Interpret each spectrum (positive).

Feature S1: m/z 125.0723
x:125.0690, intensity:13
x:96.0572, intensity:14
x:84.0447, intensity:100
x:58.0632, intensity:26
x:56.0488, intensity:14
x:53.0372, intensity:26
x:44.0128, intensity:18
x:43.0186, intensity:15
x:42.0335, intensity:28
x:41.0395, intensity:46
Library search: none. No confident formula. By mass alone: 84.0447 C4H6NO+, 43.0186 C2H3O+, 42.0335 C2H4N+, 41.0395 C3H5+. Retention time: 52.8 min.

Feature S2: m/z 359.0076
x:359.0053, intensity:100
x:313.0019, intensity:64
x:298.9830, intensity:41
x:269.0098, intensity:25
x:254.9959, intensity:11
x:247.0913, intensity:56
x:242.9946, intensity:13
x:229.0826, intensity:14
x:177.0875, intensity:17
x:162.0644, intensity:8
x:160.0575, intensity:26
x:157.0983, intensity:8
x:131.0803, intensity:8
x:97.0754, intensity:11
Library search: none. No confident formula. Losses from the precursor: CH2O2 to 313.0019. By mass alone: 131.0803 C5H11N2O2+, 97.0754 C5H9N2+. Retention time: 52.9 min.

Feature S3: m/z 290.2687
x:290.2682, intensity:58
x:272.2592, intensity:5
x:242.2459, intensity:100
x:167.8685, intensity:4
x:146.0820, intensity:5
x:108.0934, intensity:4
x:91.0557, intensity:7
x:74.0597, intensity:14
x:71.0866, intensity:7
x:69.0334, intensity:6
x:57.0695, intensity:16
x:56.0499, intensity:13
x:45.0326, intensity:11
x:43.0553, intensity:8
Tentatively N,N-bis(2-hydroxyethyl)dodecan-1-amine oxide, CCCCCCCCCCCC[N+]([O-])(CCO)CCO or a related isomer (C16H35NO3, [M+H]+). (p = 0.50). Retention time: 53.1 min.
Chance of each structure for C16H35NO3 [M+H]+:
0.38 N,N-bis(2-hydroxyethyl)dodecan-1-amine oxide, CCCCCCCCCCCC[N+]([O-])(CCO)CCO
0.62 not listed
Peak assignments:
290.2682 C16H36NO3+ precursor
272.2592 C16H34NO2+ (H2O lost)
242.2459 C15H32NO+ (CH4O2 lost)
74.0597 C3H8NO+
69.0334 C4H5O+
57.0695 C4H9+
56.0499 C3H6N+
45.0326 C2H5O+
43.0553 C3H7+

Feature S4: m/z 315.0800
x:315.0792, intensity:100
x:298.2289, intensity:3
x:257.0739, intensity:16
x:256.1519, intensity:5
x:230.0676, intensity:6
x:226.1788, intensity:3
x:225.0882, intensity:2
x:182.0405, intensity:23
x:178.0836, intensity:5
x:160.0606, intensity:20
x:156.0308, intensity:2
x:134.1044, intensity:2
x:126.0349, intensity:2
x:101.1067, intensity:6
The ion is C10H16N2NaO8+. (p = 0.99). Retention time: 53.1 min.
Peak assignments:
315.0792 C10H16N2NaO8+ precursor
257.0739 C8H14N2NaO6+ (C2H2O2 lost)
178.0836 C8H13NNaO2+
160.0606 C6H10NO4+
101.1067 C5H13N2+

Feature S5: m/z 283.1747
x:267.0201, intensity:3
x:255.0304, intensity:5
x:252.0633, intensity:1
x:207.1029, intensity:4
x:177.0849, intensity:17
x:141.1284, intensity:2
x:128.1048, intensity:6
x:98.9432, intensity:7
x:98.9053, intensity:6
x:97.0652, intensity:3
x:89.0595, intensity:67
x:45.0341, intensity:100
Likely Hexaethylene glycol, OCCOCCOCCOCCOCCOCCO (C12H26O7, [M+H]+). This scan alone may not settle the call. (p = 0.81). Retention time: 53.3 min.
Chance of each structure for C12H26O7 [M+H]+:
0.81 Hexaethylene glycol, OCCOCCOCCOCCOCCOCCO
0.19 not listed
Peak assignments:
89.0595 C4H9O2+ (*CCOCCO)
45.0341 C2H5O+

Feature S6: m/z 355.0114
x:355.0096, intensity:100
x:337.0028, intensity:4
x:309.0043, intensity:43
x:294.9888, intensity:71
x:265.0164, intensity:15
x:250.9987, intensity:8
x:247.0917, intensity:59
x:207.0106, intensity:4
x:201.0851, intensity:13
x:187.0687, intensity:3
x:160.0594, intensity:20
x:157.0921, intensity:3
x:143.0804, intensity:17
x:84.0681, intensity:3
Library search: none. No confident formula. Losses from the precursor: CH2O2 to 309.0043, C2H4O2 to 294.9888. Retention time: 53.4 min.

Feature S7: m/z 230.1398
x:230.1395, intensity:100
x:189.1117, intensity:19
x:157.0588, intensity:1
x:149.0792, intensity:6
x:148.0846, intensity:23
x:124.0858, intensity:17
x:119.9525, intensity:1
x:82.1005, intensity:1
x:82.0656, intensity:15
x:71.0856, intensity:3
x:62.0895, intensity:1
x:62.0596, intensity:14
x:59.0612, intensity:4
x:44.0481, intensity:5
The ion is C12H16N5+. This scan alone may not settle the call. (p = 0.92). Retention time: 53.5 min.
Peak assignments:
230.1395 C12H16N5+ precursor
124.0858 C6H10N3+
82.0656 C5H8N+
71.0856 C5H11+
59.0612 C2H7N2+

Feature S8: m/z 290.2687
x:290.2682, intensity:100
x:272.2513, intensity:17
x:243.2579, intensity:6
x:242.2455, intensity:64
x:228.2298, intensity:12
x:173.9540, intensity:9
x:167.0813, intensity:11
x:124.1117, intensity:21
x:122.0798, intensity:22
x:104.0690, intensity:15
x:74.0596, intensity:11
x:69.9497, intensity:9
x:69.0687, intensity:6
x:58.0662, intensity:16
The ion is C16H36NO3+. This scan alone may not settle the call. Retention time: 53.6 min.

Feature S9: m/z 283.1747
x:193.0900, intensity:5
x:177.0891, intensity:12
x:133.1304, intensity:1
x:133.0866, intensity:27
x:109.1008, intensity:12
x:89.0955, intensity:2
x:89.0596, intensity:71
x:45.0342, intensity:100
Tentatively Hexaethylene glycol, OCCOCCOCCOCCOCCOCCO (C12H26O7, [M+H]+). (p = 0.69). Retention time: 53.8 min.
Chance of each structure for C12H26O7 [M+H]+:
0.69 Hexaethylene glycol, OCCOCCOCCOCCOCCOCCO
0.31 not listed
Peak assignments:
133.0866 C6H13O3+
109.1008 C8H13+
89.0596 C4H9O2+
45.0342 C2H5O+

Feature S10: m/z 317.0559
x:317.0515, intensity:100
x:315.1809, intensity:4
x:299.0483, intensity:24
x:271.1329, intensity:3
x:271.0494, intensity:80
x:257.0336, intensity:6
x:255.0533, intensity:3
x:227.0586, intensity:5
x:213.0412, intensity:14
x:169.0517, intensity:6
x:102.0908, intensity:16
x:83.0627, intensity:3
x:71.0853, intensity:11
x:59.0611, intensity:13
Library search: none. Tentative formulas, best first: C10H13N4O6S+ (68% of fragment height); C12H15Cl2N4O2+ (68% of fragment height). Losses from the precursor: CH2O2 to 271.0494. By mass alone: 71.0853 C5H11+, 59.0611 C2H7N2+. Retention time: 53.8 min.

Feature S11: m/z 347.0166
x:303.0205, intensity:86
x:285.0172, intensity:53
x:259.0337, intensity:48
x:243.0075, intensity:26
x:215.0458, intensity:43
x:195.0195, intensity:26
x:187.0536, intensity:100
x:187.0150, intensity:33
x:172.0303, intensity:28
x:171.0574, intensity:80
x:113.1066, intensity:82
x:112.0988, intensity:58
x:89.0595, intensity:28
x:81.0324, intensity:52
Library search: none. No confident formula. By mass alone: 113.1066 C6H13N2+, 89.0595 C4H9O2+. Retention time: 53.8 min.

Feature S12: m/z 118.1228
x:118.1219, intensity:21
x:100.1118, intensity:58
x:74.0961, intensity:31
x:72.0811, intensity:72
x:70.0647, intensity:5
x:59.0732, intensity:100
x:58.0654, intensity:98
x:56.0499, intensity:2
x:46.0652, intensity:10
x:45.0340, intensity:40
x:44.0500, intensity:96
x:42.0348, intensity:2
Likely N,N-Diethylethanolamine, CCN(CC)CCO (C6H15NO, [M+H]+). (p = 0.80). Retention time: 53.9 min.
Chance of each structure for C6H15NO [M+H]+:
0.80 N,N-Diethylethanolamine, CCN(CC)CCO
0.20 not listed
Peak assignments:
118.1219 C6H16NO+ precursor
100.1118 C6H14N+ (H2O lost)
74.0961 C4H12N+ (C2H4O lost)
72.0811 C4H10N+ (C2H6O lost)
70.0647 C4H8N+ (C2H8O lost)
58.0654 C3H8N+ (C3H8O lost)
46.0652 C2H8N+ (C4H8O lost)
45.0340 C2H5O+ (C4H11N lost)
44.0500 C2H6N+ (C4H10O lost)

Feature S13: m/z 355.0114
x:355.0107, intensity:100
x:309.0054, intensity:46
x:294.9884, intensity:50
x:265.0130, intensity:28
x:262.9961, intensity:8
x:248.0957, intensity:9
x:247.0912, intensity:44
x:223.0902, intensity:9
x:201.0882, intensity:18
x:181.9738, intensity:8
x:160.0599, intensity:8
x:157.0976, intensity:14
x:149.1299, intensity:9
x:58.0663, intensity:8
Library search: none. Tentative formulas, best first: C14H16BrN2O2S+ (64% of fragment height). Losses from the precursor: CH2O2 to 309.0054, C2H4O2 to 294.9884. Retention time: 53.9 min.

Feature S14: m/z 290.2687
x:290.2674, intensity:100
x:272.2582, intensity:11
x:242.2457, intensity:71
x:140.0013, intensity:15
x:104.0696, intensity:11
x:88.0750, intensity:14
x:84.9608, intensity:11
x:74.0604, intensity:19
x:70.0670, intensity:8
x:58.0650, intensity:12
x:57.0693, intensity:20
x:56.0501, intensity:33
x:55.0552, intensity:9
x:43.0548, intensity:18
Ion formula probably C16H36NO3+. (p = 0.68). Retention time: 54.1 min.
Chance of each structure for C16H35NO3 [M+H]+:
0.55 N,N-bis(2-hydroxyethyl)dodecan-1-amine oxide, CCCCCCCCCCCC[N+]([O-])(CCO)CCO
0.45 not listed
Peak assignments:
290.2674 C16H36NO3+ precursor
272.2582 C16H34NO2+ (H2O lost)
104.0696 C4H10NO2+
88.0750 C4H10NO+
74.0604 C3H8NO+
58.0650 C3H8N+
57.0693 C4H9+
56.0501 C3H6N+
55.0552 C4H7+
43.0548 C3H7+

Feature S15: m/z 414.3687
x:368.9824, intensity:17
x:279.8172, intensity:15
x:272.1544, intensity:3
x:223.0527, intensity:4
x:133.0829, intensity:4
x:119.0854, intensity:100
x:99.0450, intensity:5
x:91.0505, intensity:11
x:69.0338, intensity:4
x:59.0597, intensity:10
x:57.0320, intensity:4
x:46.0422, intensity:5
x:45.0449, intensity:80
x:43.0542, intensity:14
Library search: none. Tentative formulas, best first: C23H48N3O3+ (68% of fragment height). By mass alone: 119.0854 C9H11+, 59.0597 C2H7N2+, 43.0542 C3H7+. Retention time: 54.3 min.

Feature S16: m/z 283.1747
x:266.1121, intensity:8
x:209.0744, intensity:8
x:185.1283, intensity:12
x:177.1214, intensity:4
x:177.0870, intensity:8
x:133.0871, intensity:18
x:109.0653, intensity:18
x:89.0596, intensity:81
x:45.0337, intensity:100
Tentatively Hexaethylene glycol, OCCOCCOCCOCCOCCOCCO (C12H26O7, [M+H]+). (p = 0.68). Retention time: 54.4 min.
Chance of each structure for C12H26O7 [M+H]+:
0.68 Hexaethylene glycol, OCCOCCOCCOCCOCCOCCO
0.32 not listed
Peak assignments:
109.0653 C7H9O+
89.0596 C4H9O2+
45.0337 C2H5O+

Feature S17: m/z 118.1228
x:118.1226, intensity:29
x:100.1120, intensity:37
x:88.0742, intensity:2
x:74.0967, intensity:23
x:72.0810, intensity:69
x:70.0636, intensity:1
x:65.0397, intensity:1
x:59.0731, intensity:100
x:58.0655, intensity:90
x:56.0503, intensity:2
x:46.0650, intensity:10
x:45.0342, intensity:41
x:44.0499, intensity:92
Likely N,N-Diethylethanolamine, CCN(CC)CCO (C6H15NO, [M+H]+). (p = 0.80). Retention time: 54.4 min.
Chance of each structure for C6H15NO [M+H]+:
0.80 N,N-Diethylethanolamine, CCN(CC)CCO
0.20 not listed
Peak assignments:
118.1226 C6H16NO+ precursor
100.1120 C6H14N+ (H2O lost)
74.0967 C4H12N+ (C2H4O lost)
72.0810 C4H10N+ (C2H6O lost)
58.0655 C3H8N+ (C3H8O lost)
46.0650 C2H8N+ (C4H8O lost)
45.0342 C2H5O+ (C4H11N lost)
44.0499 C2H6N+ (C4H10O lost)

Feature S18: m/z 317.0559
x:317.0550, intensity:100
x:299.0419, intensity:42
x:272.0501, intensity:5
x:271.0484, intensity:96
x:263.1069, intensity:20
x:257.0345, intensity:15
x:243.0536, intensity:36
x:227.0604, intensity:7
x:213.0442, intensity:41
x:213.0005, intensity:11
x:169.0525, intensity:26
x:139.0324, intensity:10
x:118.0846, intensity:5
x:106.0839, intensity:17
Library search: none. No confident formula. Losses from the precursor: CH2O2 to 271.0484, C2H4O2 to 257.0345, C2H2O3 to 243.0536. Retention time: 54.4 min.

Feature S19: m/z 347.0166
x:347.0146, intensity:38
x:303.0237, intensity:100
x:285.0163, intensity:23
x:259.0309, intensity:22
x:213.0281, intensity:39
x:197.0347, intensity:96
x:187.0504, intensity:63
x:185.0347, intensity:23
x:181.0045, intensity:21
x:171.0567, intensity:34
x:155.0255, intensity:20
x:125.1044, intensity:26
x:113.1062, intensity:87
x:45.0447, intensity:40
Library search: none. No confident formula. By mass alone: 113.1062 C6H13N2+. Retention time: 54.5 min.

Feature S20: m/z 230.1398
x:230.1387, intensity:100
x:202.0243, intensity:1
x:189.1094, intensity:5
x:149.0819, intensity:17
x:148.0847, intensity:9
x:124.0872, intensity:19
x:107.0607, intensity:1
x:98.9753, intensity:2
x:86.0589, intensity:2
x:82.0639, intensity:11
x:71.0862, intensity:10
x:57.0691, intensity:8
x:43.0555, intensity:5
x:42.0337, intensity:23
Ion formula probably C12H16N5+. (p = 0.67). Retention time: 54.7 min.
Peak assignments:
230.1387 C12H16N5+ precursor
149.0819 C7H9N4+ (C5H7N lost)
124.0872 C6H10N3+
107.0607 C6H7N2+
71.0862 C5H11+
57.0691 C4H9+
42.0337 C2H4N+

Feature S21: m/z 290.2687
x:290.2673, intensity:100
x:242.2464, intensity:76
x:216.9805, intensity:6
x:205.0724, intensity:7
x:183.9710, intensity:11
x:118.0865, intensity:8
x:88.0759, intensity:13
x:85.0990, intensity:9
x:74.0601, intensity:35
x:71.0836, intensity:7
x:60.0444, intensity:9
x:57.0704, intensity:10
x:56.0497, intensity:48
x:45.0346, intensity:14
Tentatively N,N-bis(2-hydroxyethyl)dodecan-1-amine oxide, CCCCCCCCCCCC[N+]([O-])(CCO)CCO or a related isomer (C16H35NO3, [M+H]+). Likely class: Organonitrogen compounds. (p = 0.51). Retention time: 54.7 min.
Chance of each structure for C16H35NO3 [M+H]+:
0.29 N,N-bis(2-hydroxyethyl)dodecan-1-amine oxide, CCCCCCCCCCCC[N+]([O-])(CCO)CCO
0.71 not listed
Peak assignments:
290.2673 C16H36NO3+ precursor
242.2464 C15H32NO+ (CH4O2 lost)
118.0865 C5H12NO2+
88.0759 C4H10NO+
74.0601 C3H8NO+
60.0444 C2H6NO+
57.0704 C4H9+
56.0497 C3H6N+

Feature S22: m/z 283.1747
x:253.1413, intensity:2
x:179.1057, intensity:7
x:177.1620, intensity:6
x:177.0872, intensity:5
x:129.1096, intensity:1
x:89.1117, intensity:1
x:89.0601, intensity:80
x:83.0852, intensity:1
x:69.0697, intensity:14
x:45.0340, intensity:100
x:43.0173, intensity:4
Tentatively Hexaethylene glycol, OCCOCCOCCOCCOCCOCCO (C12H26O7, [M+H]+). (p = 0.68). Retention time: 54.9 min.
Chance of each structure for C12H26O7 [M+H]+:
0.68 Hexaethylene glycol, OCCOCCOCCOCCOCCOCCO
0.32 not listed
Peak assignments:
179.1057 C11H15O2+
89.0601 C4H9O2+
69.0697 C5H9+
45.0340 C2H5O+
43.0173 C2H3O+

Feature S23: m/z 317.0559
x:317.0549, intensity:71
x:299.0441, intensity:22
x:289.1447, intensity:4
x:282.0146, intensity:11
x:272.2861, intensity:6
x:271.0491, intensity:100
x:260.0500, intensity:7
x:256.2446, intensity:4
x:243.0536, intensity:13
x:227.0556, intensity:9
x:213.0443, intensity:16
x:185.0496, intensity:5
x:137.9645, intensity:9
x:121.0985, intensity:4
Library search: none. Tentative formulas, best first: C10H13N4O6S+ (63% of fragment height). Losses from the precursor: H2O to 299.0441, CH2O2 to 271.0491, C2H2O3 to 243.0536. Retention time: 55.0 min.

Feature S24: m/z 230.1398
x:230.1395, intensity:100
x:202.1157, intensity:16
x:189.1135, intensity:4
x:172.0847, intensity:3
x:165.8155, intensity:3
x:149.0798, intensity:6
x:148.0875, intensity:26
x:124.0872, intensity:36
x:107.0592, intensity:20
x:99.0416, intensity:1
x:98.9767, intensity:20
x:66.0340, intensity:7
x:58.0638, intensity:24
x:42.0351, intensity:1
The ion is C12H16N5+. This scan alone may not settle the call. (p = 0.92). Retention time: 55.2 min.
Peak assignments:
230.1395 C12H16N5+ precursor
189.1135 C10H13N4+ (C2H3N lost)
148.0875 C8H10N3+ (C4H6N2 lost)
124.0872 C6H10N3+
107.0592 C6H7N2+
66.0340 C4H4N+

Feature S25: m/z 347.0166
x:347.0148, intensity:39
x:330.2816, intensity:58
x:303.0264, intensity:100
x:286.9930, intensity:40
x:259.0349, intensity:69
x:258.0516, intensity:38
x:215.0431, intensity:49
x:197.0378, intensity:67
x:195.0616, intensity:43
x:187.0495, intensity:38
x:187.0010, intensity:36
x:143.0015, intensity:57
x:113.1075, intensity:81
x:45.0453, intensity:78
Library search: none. No confident formula. Losses from the precursor: CO2 to 303.0264. By mass alone: 113.1075 C6H13N2+. Retention time: 55.3 min.

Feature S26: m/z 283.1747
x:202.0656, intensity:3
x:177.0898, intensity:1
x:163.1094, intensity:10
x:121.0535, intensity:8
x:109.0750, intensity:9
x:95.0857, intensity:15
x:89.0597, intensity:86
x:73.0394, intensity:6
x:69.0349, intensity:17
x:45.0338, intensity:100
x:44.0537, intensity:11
Tentatively Hexaethylene glycol, OCCOCCOCCOCCOCCOCCO (C12H26O7, [M+H]+). (p = 0.66). Retention time: 55.4 min.
Chance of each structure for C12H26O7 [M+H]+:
0.66 Hexaethylene glycol, OCCOCCOCCOCCOCCOCCO
0.34 not listed
Peak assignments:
95.0857 C7H11+
89.0597 C4H9O2+
45.0338 C2H5O+

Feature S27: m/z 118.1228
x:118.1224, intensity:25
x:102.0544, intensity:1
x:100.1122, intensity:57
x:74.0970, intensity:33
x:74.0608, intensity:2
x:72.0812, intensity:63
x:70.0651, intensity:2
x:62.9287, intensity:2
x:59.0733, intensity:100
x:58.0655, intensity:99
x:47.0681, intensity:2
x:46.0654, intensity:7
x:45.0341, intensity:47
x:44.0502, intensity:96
Likely N,N-Diethylethanolamine, CCN(CC)CCO (C6H15NO, [M+H]+). (p = 0.80). Retention time: 55.5 min.
Chance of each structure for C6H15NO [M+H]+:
0.80 N,N-Diethylethanolamine, CCN(CC)CCO
0.20 not listed
Peak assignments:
118.1224 C6H16NO+ precursor
100.1122 C6H14N+ (H2O lost)
74.0970 C4H12N+ (C2H4O lost)
72.0812 C4H10N+ (C2H6O lost)
58.0655 C3H8N+ (C3H8O lost)
46.0654 C2H8N+ (C4H8O lost)
45.0341 C2H5O+ (C4H11N lost)
44.0502 C2H6N+ (C4H10O lost)

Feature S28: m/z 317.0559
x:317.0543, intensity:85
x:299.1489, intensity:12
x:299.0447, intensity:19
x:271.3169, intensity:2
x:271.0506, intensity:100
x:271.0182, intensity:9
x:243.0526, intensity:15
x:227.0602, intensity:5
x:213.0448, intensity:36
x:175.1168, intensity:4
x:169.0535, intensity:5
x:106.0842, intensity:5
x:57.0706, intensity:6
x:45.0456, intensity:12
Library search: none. Tentative formulas, best first: C10H13N4O6S+ (79% of fragment height); C12H15Cl2N4O2+ (75% of fragment height); C13H14N2NaO4S+ (75% of fragment height). Losses from the precursor: H2O to 299.0447, CH2O2 to 271.0506. By mass alone: 57.0706 C4H9+. Retention time: 55.6 min.

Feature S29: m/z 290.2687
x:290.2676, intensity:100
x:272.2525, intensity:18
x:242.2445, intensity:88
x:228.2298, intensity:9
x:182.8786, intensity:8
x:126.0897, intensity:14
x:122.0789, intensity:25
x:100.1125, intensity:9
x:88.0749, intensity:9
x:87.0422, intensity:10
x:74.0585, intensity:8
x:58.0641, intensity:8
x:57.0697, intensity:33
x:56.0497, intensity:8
The ion is C16H36NO3+. This scan alone may not settle the call. Much of the strong signal is not assigned to this ion. Retention time: 55.8 min.

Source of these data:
Organism: Homo sapiens
Instrument: 6545 Q-TOF LC/MS
Dose: 5 uL injection
Study: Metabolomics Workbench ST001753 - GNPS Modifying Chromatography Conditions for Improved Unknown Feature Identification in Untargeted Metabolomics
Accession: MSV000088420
